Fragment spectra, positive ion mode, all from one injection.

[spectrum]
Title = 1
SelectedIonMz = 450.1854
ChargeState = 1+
- 70.065 / 346 "C4H8N+"
- 71.050 / 78 "C4H7O+"
- 85.029 / 104 "C4H5O2+"
- 86.097 / 886 "C5H12N+"
- 112.087 / 116
- 120.081 / 86 "C8H10N+"
- 125.096 / 113 "C8H13O+"
- 146.982 / 845 "C2H5NaO4P+"
- 167.070 / 137 "C9H11O3+"
- 181.050 / 153 "C9H9O4+"
- 184.073 / 161
- 189.113 / 152 "C9H17O4+"
- 211.095 / 124 "C9H16NaO4+"
- 245.137 / 101 "C10H22NaO5+"
- 267.121 / 999 "C12H20NaO5+"
- 300.145 / 108 "C14H22NO6+"
- 316.941 / 81
- 318.156 / 633
- 349.183 / 101
- 391.114 / 995 "C14H25NaO9P+"
- 421.202 / 133
- 450.185 / 370 "C17H34NNaO9P+ precursor"
Interpretation: Tentatively the lipid LPC 9:1;O2 (C17H34NO9P, [M+Na]+). Estimated probability 0.69. RT = 2.6 min

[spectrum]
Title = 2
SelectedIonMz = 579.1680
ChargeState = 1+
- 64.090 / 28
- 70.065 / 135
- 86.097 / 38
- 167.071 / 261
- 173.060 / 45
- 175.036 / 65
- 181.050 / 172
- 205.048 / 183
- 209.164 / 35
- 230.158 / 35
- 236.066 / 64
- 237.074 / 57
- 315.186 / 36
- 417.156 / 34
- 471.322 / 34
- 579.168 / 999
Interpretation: Fragments with one fitting formula: 167.071 C9H11O3+, 86.097 C5H12N+, 70.065 C4H8N+. RT = 2.6 min

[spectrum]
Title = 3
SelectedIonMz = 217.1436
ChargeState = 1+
- 55.055 / 663 "C4H7+"
- 57.034 / 298 "C3H5O+"
- 67.055 / 171 "C5H7+"
- 69.034 / 99 "C4H5O+"
- 69.070 / 176 "C5H9+"
- 79.054 / 400 "C6H7+"
- 81.070 / 226 "C6H9+"
- 83.049 / 77 "C5H7O+"
- 83.086 / 365 "C6H11+"
- 97.101 / 999 "C7H13+"
- 107.086 / 384 "C8H11+"
- 119.086 / 45 "C9H11+"
- 125.096 / 556 "C8H13O+"
- 143.086 / 60
- 143.106 / 71 "C8H15O2+"
- 156.093 / 53
- 157.102 / 54
- 171.117 / 126
- 175.112 / 51
- 189.128 / 54
- 199.112 / 251
- 217.144 / 699 "C11H21O4+ precursor"
Interpretation: Tentatively the lipid MG 8:0;O (C11H22O5, [M+H-H2O]+). Estimated probability 0.76. RT = 2.6 min

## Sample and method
Sample origin: Homo sapiens
MS platform: Q Exactive
Study design: Study assesses how swabs used for collecting fecal samples affect LC-MS metabolomics. Swab types S1, S2 and S3 were extracted with water, ethanol or methanol at different concentrations, alongside swab-free blanks and fecal dilution series.
Sample metadata: material: feces; method: C18 RP-UHPLC Q Exactive positive; extract: 100% water; swab type: S3
Study: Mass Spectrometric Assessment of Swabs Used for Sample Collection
